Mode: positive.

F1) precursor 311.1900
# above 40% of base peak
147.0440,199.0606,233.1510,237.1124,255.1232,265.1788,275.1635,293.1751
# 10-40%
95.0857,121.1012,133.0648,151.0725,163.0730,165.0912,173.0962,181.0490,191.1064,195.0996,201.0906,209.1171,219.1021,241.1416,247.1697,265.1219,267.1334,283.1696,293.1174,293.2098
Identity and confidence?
Fragments with one fitting formula: 121.1012 C9H13+, 95.0857 C7H11+. No formula scored well. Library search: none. tR 544 s.

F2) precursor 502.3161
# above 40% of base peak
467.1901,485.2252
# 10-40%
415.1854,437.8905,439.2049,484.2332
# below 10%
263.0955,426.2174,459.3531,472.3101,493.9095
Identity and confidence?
Composition C29H44NO6+; not identified further. This scan alone may not settle the call. Much of the strong signal is not assigned to this ion. tR 600 s.

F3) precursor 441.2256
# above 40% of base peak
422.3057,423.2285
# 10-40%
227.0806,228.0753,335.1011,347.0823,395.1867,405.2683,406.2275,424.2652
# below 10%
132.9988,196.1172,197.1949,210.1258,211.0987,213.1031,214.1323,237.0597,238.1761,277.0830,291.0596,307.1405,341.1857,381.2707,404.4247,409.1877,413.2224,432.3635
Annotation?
Ion formula probably C24H34NaO6+. This scan alone may not settle the call. Much of the strong signal is not assigned to this ion. tR 577 s.

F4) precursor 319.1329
# above 40% of base peak
197.0963 [C14H13O+ (loss of C7H6O2)],225.0909 [C15H13O2+ (loss of C6H6O)],234.0863
# 10-40%
169.1012 [C13H13+ (loss of C8H6O3)],225.0545 [C14H9O3+ (loss of C7H10)],319.1293 [precursor]
# below 10%
135.0805 [C9H11O+ (loss of C12H8O2)],179.0856 [C14H11+ (loss of C7H8O3)],207.0804 [C15H11O+ (loss of C6H8O2)],221.1510,249.1460,263.0894
What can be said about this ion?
Likely formula C21H18O3 ([M+H]+, ion C21H19O3+). tR 585 s.

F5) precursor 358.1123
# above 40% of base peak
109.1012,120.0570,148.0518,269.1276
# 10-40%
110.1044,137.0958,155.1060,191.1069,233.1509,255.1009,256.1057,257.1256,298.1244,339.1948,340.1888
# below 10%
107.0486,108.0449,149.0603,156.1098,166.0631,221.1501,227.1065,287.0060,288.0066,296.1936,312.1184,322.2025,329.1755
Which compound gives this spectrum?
Fragments with one fitting formula: 109.1012 C8H13+, 108.0449 C6H6NO+. No formula scored well. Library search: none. tR 583 s.

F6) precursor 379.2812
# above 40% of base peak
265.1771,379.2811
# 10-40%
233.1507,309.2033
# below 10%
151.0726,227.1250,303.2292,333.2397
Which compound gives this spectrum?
Ranked ion formulas (unconfirmed): C21H40NaO4+ (score 0.22, explains 100%). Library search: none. tR 542 s.

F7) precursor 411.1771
# above 40% of base peak
133.0648 [C9H9O+]
# 10-40%
111.0441 [C6H7O2+],211.0754 [C14H11O2+],237.1122 [C13H17O4+ (loss of C9H11NaO2)],317.1175
# below 10%
107.0493 [C7H7O+],243.1017 [C15H15O3+ (loss of C7H13NaO3)],305.1170 [C20H17O3+ (loss of C2H11NaO3)],355.1750
Annotation?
Ion formula probably C22H28NaO6+. This ion alone may not settle the call. tR 550 s.

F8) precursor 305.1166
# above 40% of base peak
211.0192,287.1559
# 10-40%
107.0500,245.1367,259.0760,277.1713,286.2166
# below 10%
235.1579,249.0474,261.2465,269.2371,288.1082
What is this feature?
Ion formula probably C20H17O3+. This scan alone may not settle the call. Much of the strong signal is not assigned to this ion. tR 553 s.

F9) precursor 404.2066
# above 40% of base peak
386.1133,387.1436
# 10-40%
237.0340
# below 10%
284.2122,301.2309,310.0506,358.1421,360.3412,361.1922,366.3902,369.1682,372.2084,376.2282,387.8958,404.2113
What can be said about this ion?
Ion formula probably C22H30NO6+. This scan alone may not settle the call. Much of the strong signal is not assigned to this ion. tR 569 s.

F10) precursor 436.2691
# above 40% of base peak
209.1171 [C12H17O3+]
# 10-40%
135.0804 [C9H11O+]
Which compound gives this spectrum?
[M+NH4]+ of C24H34O6, probably CC(C)OCC(O)COc1ccc(C(C)(C)c2ccc(OCC(O)CO)cc2)cc1. Likely class: Benzene and substituted derivatives. tR 572 s.
Ranked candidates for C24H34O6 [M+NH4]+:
CC(C)OCC(O)COc1ccc(C(C)(C)c2ccc(OCC(O)CO)cc2)cc1 (78%)
none of these (22%)

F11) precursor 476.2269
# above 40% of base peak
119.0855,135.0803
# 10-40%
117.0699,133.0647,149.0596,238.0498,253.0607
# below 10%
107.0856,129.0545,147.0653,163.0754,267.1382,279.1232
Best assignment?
Ranked ion formulas (unconfirmed): C25H34NO8+ (score 0.76, explains 90%). Top candidate: [M+NH4]+ of C25H30O8. Under C25H34NO8+: main product ions: 279.1232 C15H19O5+, 267.1382 C18H19O2+, 238.0498 C14H8NO3+, 163.0754 C10H11O2+, 149.0596 C9H9O2+, 147.0653 C6H11O4+, 135.0803 C9H11O+, 133.0647 C9H9O+, 129.0545 C6H9O3+, 119.0855 C9H11+, 117.0699 C9H9+, 107.0856 C8H11+. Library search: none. tR 557 s.

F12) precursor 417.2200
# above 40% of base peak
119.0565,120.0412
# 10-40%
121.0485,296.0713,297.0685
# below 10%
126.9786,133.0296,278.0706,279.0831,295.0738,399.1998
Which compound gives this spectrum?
Ion formula probably C23H33N2O3S+. This scan alone may not settle the call. Much of the strong signal is not assigned to this ion. tR 599 s.

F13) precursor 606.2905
# above 40% of base peak
113.0597 [C6H9O2+]
# 10-40%
173.0961 [C12H13O+],209.1170 [C12H17O3+]
# below 10%
133.0647 [C9H9O+],135.0804 [C9H11O+]
Which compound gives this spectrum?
Likely formula C31H40O11 ([M+NH4]+, ion C31H44NO11+). Likely class: Benzene and substituted derivatives. tR 546 s.

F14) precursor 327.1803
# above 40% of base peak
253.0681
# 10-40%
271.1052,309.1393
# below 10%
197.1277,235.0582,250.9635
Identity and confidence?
Ion formula probably C17H27O6+. This scan alone may not settle the call. Much of the strong signal is not assigned to this ion. tR 548 s.

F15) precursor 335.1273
# above 40% of base peak
119.0492 [C8H7O+],213.0909 [C14H13O2+ (loss of C7H6O2)],241.0858 [C15H13O3+ (loss of C6H6O)],265.1771
# 10-40%
107.0491 [C7H7O+],121.0284 [C7H5O2+],137.0597 [C8H9O2+ (loss of C13H10O2)],149.0231 [C8H5O3+ (loss of C13H14O)],151.0727,223.0751 [C15H11O2+ (loss of C6H8O2)],233.0780,233.1510,241.0497 [C14H9O4+ (loss of C7H10)],289.2138,299.1225,317.0802,335.1237
# below 10%
109.1014,167.0678,213.0543 [C13H9O3+ (loss of C8H10O)],219.1348,221.1507,235.1663,237.1456,265.1409,271.2062,317.1162 [C21H17O3+ (loss of H2O)],317.1501
Best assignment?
Ion formula probably C21H19O4+. tR 555 s.

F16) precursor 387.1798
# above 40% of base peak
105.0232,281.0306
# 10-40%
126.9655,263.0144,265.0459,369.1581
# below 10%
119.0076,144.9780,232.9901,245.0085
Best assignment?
Ion formula probably C22H27O6+. This scan alone may not settle the call. Much of the strong signal is not assigned to this ion. tR 568 s.

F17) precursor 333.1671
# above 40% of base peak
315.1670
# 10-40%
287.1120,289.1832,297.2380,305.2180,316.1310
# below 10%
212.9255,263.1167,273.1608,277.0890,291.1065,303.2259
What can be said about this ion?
Ion formula probably C17H26NaO5+. This ion alone may not settle the call. Much of the strong signal is not assigned to this ion. tR 543 s.

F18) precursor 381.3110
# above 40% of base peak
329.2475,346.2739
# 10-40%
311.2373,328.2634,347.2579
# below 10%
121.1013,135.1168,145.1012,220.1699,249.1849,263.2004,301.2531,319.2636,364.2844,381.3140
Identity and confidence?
Neutral losses: H2O + NH3 to 346.2739. Ranked ion formulas (unconfirmed): C22H41N2O3+ (score 0.61, explains 67%). Top candidate: [M+H]+ of C22H40N2O3. Under C22H41N2O3+: fragments: 364.2844 C22H38NO3+, 346.2739 C22H36NO2+, 328.2634 C22H34NO+, 319.2636 C21H35O2+, 301.2531 C21H33O+, 263.2004 C17H27O2+, 249.1849 C16H25O2+, 220.1699 C14H22NO+, 145.1012 C11H13+, 135.1168 C10H15+, 121.1013 C9H13+. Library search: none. tR 581 s.

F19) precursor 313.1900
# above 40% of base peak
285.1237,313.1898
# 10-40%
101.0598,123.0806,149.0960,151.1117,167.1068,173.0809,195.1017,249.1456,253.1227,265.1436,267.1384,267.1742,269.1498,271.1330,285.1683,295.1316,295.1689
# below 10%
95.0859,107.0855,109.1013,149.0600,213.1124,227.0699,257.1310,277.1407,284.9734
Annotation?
Fragments with one fitting formula: 151.1117 C10H15O+, 149.0960 C10H13O+, 123.0806 C8H11O+, 109.1013 C8H13+, 107.0855 C8H11+, 101.0598 C5H9O2+, 95.0859 C7H11+. No formula scored well. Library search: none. tR 573 s.

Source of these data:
Organism: Homo sapiens
MS platform: LTQ Orbitrap Velos
Preparation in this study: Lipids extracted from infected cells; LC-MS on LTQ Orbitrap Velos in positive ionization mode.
Material: cells
Dose: MOI 5
Strain: 2B4
Method: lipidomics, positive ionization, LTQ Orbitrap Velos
Time: 48 h post-infection
Treatment: icSARS-CoV delta ORF6 mutant infection
Data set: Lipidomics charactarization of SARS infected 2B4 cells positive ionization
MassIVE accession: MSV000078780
